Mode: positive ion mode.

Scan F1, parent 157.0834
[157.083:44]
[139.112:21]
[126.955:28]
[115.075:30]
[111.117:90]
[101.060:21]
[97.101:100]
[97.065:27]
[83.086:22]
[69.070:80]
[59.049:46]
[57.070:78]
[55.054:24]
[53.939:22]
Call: Tentative composition C6H14NaO3+. This spectrum alone may not be enough to confirm it. RT = 0.8 min.
Peak assignments: 55.054: C4H7+; 57.070: C4H9+; 59.049: C3H7O+ (C3H7NaO2 lost); 69.070: C5H9+ (CH5NaO3 lost); 83.086: C6H11+ (H3NaO3 lost); 97.065: C6H9O+ (H5NaO2 lost); 101.060: C5H9O2+ (CH5NaO lost); 115.075: C6H11O2+ (H3NaO lost); 157.083: C6H14NaO3+ precursor

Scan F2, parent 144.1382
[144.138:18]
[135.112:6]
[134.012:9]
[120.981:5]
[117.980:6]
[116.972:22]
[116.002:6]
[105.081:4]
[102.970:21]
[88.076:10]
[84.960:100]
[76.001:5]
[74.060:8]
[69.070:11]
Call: Ion C8H18NO+, likely [M+H]+ of C8H17NO; structure open. Much of the strong signal is not assigned to this ion. RT = 0.8 min

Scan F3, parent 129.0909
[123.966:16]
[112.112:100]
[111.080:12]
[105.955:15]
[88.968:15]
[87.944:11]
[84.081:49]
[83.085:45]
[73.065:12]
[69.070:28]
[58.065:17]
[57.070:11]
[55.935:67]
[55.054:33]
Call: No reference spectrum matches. No formula scored well. Neutral losses: H2O to 111.080, CH2O2 to 83.085, C2H4O2 to 69.070. Small ions: 111.080 C7H11O+, 84.081 C5H10N+, 83.085 C6H11+, 73.065 C4H9O+, 69.070 C5H9+, 58.065 C3H8N+, 57.070 C4H9+, 55.054 C4H7+. Possible markers: 84.081 (lysine or pipecolate immonium). RT = 0.7 min

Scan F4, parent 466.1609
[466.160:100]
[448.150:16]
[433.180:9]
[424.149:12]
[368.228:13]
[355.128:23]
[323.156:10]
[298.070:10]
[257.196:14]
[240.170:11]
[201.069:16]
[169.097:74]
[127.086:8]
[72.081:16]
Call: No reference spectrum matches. No formula scored well. Neutral losses: H2O to 448.150, C2H2O to 424.149. Small ions: 169.097 C8H13N2O2+, 127.086 C6H11N2O+, 72.081 C4H10N+. RT = 0.9 min

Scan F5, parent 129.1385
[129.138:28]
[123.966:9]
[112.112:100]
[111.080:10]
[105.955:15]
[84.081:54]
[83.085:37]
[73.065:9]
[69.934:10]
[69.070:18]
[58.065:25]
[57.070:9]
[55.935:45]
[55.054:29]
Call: Ion C7H17N2+, likely [M+H]+ of C7H16N2; structure open. Likely class: Organonitrogen compounds. RT = 0.8 min.
Peak assignments: 55.054: C4H7+ (C3H10N2 lost); 57.070: C4H9+ (C3H8N2 lost); 58.065: C3H8N+ (C4H9N lost); 69.070: C5H9+ (C2H8N2 lost); 83.085: C6H11+ (CH6N2 lost); 84.081: C5H10N+ (C2H7N lost); 112.112: C7H14N+ (NH3 lost); 129.138: C7H17N2+ precursor
Ranked candidates for C7H16N2 [M+H]+: N'-(cyclopropylmethyl)propane-1,3-diamine, NCCCNCC1CC1: 0.14; N'-[(E)-but-2-enyl]propane-1,3-diamine, CC=CCNCCCN: 0.08; none of these: 0.78

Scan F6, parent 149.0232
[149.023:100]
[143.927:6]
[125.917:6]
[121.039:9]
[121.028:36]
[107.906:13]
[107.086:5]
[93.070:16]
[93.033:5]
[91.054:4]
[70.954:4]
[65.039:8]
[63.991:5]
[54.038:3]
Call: Composition C8H5O3+; not identified further. RT = 0.8 min

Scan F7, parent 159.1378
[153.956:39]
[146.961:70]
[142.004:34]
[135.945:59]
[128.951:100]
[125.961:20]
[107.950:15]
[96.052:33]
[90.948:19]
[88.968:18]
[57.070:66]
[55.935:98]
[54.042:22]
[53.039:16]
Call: Reads as inorganic or metal-containing ion. RT = 0.8 min

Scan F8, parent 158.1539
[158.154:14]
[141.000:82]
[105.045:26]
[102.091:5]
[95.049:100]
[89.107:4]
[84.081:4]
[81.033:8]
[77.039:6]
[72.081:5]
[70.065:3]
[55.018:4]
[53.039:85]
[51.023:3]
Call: Tentative composition C9H20NO+. Much of the strong signal is not assigned to this ion. RT = 0.8 min

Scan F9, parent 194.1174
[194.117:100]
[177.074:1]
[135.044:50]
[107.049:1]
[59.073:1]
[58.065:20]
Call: [M]+ of C11H16NO2; a weak lead is (4-carboxyphenyl)methyl-trimethylazanium, C[N+](C)(C)Cc1ccc(C(=O)O)cc1 or something close to it. RT = 0.7 min.
Peak assignments: 58.065: C3H8N+; 135.044: C8H7O2+ (C3H9N lost); 194.117: C11H16NO2+ precursor
Ranked candidates for C11H16NO2 [M]+: (4-carboxyphenyl)methyl-trimethylazanium, C[N+](C)(C)Cc1ccc(C(=O)O)cc1: 0.35; (3-carboxyphenyl)methyl-trimethylazanium, C[N+](C)(C)Cc1cccc(C(=O)O)c1: 0.06; none of these: 0.59

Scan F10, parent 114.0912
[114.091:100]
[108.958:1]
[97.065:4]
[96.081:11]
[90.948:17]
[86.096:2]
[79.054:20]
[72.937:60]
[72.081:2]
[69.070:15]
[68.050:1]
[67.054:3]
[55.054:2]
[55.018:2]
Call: Ion C6H12NO+, likely [M+H]+ of C6H11NO; structure open. RT = 0.7 min

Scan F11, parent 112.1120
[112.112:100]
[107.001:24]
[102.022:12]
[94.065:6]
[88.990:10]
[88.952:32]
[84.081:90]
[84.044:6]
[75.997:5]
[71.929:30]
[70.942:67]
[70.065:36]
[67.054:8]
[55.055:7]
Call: Composition C7H14N+; not identified further. RT = 0.8 min

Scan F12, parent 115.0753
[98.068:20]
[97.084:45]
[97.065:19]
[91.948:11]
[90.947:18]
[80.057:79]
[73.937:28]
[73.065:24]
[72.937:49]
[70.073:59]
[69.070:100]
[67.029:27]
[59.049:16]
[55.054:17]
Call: Ion C6H11O2+, likely [M+H]+ of C6H10O2; structure open. RT = 0.8 min

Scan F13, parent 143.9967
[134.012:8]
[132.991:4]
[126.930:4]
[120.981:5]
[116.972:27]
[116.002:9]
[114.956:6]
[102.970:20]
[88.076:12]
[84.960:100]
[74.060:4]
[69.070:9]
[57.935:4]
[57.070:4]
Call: Reads as inorganic or metal-containing ion. RT = 0.8 min

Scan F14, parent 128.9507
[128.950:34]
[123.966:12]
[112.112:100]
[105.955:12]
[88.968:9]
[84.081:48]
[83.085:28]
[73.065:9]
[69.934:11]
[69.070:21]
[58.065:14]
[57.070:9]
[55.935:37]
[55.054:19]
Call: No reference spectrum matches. No formula scored well. RT = 0.8 min

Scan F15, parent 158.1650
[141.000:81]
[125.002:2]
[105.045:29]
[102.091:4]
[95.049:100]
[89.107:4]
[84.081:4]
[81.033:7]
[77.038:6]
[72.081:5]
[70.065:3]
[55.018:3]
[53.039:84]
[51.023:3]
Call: Tentative composition C8H20N3+. This spectrum alone may not be enough to confirm it. Much of the strong signal is not assigned to this ion. RT = 0.8 min

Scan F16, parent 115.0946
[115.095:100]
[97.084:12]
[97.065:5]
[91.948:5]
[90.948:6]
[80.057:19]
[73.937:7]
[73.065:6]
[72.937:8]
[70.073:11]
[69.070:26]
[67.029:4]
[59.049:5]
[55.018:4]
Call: Tentative composition C6H12NO+. What was isolated is the M+1 isotope of that ion. RT = 0.8 min

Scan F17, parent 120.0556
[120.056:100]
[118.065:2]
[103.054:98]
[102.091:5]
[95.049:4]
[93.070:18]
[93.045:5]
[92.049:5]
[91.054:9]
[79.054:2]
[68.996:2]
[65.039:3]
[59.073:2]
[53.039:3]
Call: Composition C6H6N3+; not identified further. RT = 0.8 min

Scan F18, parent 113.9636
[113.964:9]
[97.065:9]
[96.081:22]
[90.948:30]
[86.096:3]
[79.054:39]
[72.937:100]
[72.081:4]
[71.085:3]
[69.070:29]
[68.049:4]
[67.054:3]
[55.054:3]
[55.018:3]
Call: Probably not a sample metabolite as such: iron adduct ion, FeC2H4NO+. RT = 0.7 min

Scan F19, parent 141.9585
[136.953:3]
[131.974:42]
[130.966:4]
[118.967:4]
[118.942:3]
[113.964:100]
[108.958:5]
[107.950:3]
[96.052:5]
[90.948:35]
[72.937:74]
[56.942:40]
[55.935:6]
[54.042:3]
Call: Reads as inorganic or metal-containing ion. RT = 0.7 min

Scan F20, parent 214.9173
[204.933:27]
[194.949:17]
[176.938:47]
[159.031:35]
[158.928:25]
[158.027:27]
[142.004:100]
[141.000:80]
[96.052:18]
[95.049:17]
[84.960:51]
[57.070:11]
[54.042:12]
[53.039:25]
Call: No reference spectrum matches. No formula scored well. RT = 0.8 min

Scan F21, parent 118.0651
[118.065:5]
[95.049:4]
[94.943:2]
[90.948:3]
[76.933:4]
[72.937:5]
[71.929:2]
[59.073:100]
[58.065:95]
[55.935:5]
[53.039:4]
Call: Composition C8H8N+; not identified further. RT = 0.8 min

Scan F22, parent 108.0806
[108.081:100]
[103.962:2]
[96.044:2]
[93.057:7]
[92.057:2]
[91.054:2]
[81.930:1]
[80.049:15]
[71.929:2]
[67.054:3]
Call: Ion C7H10N+, likely [M+H]+ of C7H9N; structure open. RT = 0.8 min.
Peak assignments: 67.054: C5H7+ (C2H3N lost); 80.049: C5H6N+ (C2H4 lost); 91.054: C7H7+ (NH3 lost); 93.057: C6H7N+•; 108.081: C7H10N+ precursor
Ranked candidates for C7H9N [M+H]+: 3-ethylpyridine, CCc1cccnc1: 0.31; 2-ethylpyridine, CCc1ccccn1: 0.10; 4-Methylaniline, Cc1ccc(N)cc1: 0.05; 4-ethylpyridine, CCc1ccncc1: 0.04; o-Toluidine, Cc1ccccc1N: 0.03; none of these: 0.47

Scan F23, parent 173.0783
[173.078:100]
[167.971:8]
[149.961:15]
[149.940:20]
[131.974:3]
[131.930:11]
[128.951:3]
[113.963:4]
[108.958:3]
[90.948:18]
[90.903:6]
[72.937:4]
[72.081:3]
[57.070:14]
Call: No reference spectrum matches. No formula scored well. Small ions: 57.070 C4H9+. RT = 0.7 min

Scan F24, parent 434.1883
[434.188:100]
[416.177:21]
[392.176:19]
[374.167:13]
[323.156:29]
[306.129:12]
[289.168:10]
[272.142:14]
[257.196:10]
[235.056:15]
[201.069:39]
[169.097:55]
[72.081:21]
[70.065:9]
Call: Ion C17H32N5O4S2+, likely [M+H]+ of C17H31N5O4S2; structure open. Likely class: Carboxylic acids and derivatives. RT = 0.7 min.
Peak assignments: 70.065: C4H8N+; 72.081: C4H10N+; 169.097: C8H13N2O2+; 257.196: C12H25N4O2+; 272.142: C12H22N3O2S+; 323.156: C12H27N4O2S2+; 374.167: C15H28N5O2S2+ (C2H4O2 lost); 416.177: C17H30N5O3S2+ (H2O lost); 434.188: C17H32N5O4S2+ precursor

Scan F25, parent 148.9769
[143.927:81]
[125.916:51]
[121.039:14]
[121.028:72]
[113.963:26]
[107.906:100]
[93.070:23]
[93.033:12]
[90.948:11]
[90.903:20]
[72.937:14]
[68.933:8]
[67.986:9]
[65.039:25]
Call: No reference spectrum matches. No formula scored well. RT = 0.7 min

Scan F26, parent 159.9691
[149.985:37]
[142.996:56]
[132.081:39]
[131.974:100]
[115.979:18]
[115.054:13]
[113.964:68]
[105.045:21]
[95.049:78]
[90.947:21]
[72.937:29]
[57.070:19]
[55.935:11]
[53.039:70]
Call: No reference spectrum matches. No formula scored well. Neutral losses: CO to 131.974, CO2 to 115.979, CH2O2 to 113.964. RT = 0.8 min

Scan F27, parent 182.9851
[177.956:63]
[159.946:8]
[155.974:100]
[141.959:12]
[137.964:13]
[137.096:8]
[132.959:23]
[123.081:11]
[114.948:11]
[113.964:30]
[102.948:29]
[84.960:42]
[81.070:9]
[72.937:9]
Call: Reads as inorganic or metal-containing ion. RT = 0.8 min

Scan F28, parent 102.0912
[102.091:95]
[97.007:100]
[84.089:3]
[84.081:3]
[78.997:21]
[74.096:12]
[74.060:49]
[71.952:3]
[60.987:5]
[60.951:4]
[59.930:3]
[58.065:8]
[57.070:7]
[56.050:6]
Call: Composition C5H12NO+; not identified further. RT = 0.8 min

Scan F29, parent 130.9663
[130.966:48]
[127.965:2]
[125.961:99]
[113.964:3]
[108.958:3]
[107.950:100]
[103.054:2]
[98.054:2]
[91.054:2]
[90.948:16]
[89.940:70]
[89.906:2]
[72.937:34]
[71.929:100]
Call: Reads as inorganic or metal-containing ion. RT = 0.7 min

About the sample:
Organism or sample type: Bacteroides thetaiotaomicron
Study design: Gut bacterium Bacteroides thetaiotaomicron was grown with alkyne-labelled palmitic acid to trace its sphingolipids to mouse host tissues. Wild-type and a sphingolipid-null mutant were compared for lipid transfer and effects on skin. These runs are bacterial culture MS analyses with isotope-labelled and alkyne-labelled precursors.
Treatment: alkyne palmitic acid
Method: positive mode, data-dependent MS2
Strain: VPI-5482
Genotype: wild type
Data set: Labeled B. thetaiotaomicron sphingolipids and host systems
